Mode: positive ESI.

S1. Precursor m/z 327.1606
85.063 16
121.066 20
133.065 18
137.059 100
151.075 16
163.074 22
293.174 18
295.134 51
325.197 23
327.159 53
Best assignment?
Tentative composition C20H23O4+. Retention 181 s.

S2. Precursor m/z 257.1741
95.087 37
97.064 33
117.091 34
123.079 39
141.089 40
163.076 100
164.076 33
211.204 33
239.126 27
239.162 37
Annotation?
Losses from the precursor: H2O to 239.162. Retention 302 s.

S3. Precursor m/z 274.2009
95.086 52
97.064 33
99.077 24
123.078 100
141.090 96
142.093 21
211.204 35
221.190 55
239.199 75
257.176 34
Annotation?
Tentative composition C14H28NO4+. Some main peaks are unassigned, so the spectrum may be mixed. Retention 303 s.

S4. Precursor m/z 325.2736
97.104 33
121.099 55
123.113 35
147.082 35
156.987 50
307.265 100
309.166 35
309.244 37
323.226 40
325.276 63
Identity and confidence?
Unknown. Retention 358 s.

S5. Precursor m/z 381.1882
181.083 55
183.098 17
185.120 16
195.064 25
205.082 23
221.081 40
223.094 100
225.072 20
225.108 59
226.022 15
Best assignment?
No confident match or formula. Retention 104 s.

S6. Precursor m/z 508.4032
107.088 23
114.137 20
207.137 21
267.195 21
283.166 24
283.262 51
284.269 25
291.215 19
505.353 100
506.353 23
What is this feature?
Tentative composition C30H54NO5+. A better scan would help confirm this. Some main peaks are unassigned, so the spectrum may be mixed. Retention 495 s.

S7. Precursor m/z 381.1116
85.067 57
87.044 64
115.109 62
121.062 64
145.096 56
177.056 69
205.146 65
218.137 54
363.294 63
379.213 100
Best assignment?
Small ions: 145.096 C6H13N2O2+, 87.044 C4H7O2+. Retention 591 s.

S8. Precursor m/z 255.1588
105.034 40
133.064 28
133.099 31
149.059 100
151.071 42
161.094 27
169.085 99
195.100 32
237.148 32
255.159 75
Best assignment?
Tentative composition C14H23O4+. Some main peaks are unassigned, so the spectrum may be mixed. Retention 212 s.

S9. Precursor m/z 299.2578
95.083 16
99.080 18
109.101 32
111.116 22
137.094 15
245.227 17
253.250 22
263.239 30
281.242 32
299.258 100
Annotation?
The ion is C18H35O3+. Retention 398 s.

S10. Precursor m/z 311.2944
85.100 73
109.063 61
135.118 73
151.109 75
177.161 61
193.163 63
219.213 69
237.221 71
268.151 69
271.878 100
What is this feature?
Tentative composition C20H39O2+. Some main peaks are unassigned, so the spectrum may be mixed. Retention 508 s.

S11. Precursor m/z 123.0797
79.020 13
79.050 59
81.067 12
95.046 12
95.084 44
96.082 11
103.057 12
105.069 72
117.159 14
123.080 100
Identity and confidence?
Tentative composition C8H11O+. Retention 148 s.

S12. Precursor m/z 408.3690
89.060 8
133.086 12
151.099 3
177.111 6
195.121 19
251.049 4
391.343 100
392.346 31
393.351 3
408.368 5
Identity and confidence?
Tentative composition C22H50NO5+. A better scan would help confirm this. Retention 448 s.

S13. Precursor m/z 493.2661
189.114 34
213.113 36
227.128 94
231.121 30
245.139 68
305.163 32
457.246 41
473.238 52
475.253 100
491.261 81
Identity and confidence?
Losses from the precursor: H2O to 475.253. Retention 243 s.

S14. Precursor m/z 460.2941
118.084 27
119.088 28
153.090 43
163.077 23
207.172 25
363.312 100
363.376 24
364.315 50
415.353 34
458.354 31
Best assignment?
Tentative composition C20H46NO8S+. A better scan would help confirm this. Retention 377 s.

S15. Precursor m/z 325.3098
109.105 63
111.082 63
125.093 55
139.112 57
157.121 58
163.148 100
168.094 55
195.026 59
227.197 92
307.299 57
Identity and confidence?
Tentative composition C21H41O2+. Some main peaks are unassigned, so the spectrum may be mixed. Retention 509 s.

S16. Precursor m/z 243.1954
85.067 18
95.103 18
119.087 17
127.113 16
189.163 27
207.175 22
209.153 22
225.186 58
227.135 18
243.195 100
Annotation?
The ion is C14H27O3+. Retention 324 s.

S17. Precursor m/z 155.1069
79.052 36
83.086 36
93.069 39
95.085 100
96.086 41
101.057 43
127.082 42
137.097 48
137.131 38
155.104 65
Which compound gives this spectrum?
Losses from the precursor: C2H4O2 to 95.085. Small ions: 95.085 C7H11+, 93.069 C7H9+, 83.086 C6H11+. Retention 174 s.

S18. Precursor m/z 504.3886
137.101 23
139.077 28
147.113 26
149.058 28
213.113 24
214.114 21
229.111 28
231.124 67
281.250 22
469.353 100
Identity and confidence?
No annotation. Retention 468 s.

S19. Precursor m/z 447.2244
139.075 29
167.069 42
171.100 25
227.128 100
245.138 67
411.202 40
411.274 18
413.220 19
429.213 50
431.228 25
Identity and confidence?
Losses from the precursor: H2O to 429.213, 2 H2O to 411.202. Retention 234 s.

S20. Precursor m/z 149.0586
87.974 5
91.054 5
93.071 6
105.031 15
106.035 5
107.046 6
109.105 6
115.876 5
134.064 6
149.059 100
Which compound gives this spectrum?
Small ions: 91.054 C7H7+. Retention 154 s.

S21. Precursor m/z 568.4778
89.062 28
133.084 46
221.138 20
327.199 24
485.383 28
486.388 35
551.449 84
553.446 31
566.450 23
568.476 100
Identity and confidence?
Tentative composition C30H66NO8+. Some main peaks are unassigned, so the spectrum may be mixed. Retention 485 s.

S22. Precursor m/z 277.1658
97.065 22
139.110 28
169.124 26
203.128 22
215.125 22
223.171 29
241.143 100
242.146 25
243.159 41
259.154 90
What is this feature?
Ranked ion formulas (unconfirmed): C13H25O6+ (score 0.67, explains 51%); C14H21N4O2+ (score 0.33, explains 60%). Top candidate: [M+H]+ of C13H24O6. Assuming C13H25O6+: fragment formulas: 259.154 C13H23O5+, 241.143 C13H21O4+, 203.128 C10H19O4+, 97.065 C6H9O+. Losses from the precursor: H2O to 259.154, 2 H2O to 241.143. Retention 206 s.

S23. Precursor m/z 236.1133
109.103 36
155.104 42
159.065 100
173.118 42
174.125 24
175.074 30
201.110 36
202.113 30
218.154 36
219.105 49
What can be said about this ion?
Tentative composition C9H18NO6+. A better scan would help confirm this. Some main peaks are unassigned, so the spectrum may be mixed. Retention 172 s.

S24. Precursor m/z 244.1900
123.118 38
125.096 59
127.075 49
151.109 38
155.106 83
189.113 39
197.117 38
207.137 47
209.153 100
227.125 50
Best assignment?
Tentative composition C13H26NO3+. Some main peaks are unassigned, so the spectrum may be mixed. Retention 212 s.

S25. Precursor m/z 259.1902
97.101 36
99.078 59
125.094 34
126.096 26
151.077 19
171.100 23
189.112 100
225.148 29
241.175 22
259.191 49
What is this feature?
Tentative composition C14H27O4+. Some main peaks are unassigned, so the spectrum may be mixed. Retention 334 s.

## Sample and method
Species: Homo sapiens
Mass spectrometer: maXis
Preparation in this study: Swab samples analyzed by LC-MS on a C18 column in positive mode, maXis instrument.
Material: skin swab, hand
Method: C18 column, positive mode, maXis
Title: Surferbiome London
